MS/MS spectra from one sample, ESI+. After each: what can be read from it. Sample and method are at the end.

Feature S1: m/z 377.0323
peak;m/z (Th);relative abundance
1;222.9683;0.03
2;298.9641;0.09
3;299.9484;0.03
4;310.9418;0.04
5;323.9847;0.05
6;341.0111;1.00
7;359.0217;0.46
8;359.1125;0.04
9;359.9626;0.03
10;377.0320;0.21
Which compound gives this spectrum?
Mass differences fit H2O to 359.0217, 2 H2O to 341.0111. tR 0.6 min.

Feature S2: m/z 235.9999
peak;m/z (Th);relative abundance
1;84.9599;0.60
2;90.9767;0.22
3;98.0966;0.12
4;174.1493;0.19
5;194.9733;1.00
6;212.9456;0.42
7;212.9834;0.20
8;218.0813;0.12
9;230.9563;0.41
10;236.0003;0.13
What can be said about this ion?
Unassigned. tR 0.6 min.

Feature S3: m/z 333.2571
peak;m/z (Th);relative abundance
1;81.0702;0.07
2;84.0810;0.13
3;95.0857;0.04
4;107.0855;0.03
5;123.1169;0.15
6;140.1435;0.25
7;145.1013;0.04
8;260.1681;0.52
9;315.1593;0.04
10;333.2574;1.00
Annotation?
Fragments with one fitting formula: 145.1013 C11H13+, 140.1435 C9H18N+, 123.1169 C9H15+, 107.0855 C8H11+, 95.0857 C7H11+, 84.0810 C5H10N+, 81.0702 C6H9+. tR 7.5 min.

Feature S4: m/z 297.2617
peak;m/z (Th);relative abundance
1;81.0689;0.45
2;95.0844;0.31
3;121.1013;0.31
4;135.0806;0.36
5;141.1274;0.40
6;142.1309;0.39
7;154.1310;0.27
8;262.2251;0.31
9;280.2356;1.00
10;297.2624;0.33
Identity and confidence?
Composition C18H34NO2+; not identified further. The selected precursor is its M+1 isotope peak. tR 10.3 min.

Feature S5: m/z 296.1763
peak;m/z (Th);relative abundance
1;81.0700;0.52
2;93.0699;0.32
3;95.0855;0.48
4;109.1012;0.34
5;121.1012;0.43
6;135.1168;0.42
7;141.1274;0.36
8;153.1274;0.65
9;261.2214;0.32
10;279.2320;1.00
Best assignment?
Best ion formula, uncertain: C17H27O2S+. The selected precursor is its M+1 isotope peak. Estimated probability 0.74. tR 10.3 min.

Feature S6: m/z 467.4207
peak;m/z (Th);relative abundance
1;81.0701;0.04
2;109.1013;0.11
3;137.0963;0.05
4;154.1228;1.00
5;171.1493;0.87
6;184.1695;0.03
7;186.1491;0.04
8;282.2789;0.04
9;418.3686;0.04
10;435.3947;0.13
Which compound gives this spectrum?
Best ion formula, uncertain: C28H55N2O3+. Estimated probability 0.57. tR 11.3 min.
Annotated peaks: 435.3947 = C27H51N2O2+ (loss of CH4O); 418.3686 = C27H48NO2+ (loss of CH7NO); 282.2789 = C18H36NO+ (loss of C10H19NO2); 186.1491 = C10H20NO2+; 171.1493 = C9H19N2O+; 154.1228 = C9H16NO+; 137.0963 = C9H13O+; 109.1013 = C8H13+; 81.0701 = C6H9+

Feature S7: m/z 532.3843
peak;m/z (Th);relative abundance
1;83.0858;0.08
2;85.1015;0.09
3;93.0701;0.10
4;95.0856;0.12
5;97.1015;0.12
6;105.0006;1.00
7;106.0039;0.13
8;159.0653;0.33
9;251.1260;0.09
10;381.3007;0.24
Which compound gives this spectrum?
Fragments with one fitting formula: 159.0653 C7H11O4+, 97.1015 C7H13+, 95.0856 C7H11+, 93.0701 C7H9+, 85.1015 C6H13+, 83.0858 C6H11+. tR 11.4 min.

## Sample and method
Source given for the study: environmental samples
Mass spectrometer: Q Exactive
Study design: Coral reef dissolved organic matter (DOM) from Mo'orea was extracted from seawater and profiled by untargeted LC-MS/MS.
Method: Q Exactive LC-MS/MS, PPL extract
Material: seawater DOM (PPL extract)
Setting: coral reef, Mo'orea
Study: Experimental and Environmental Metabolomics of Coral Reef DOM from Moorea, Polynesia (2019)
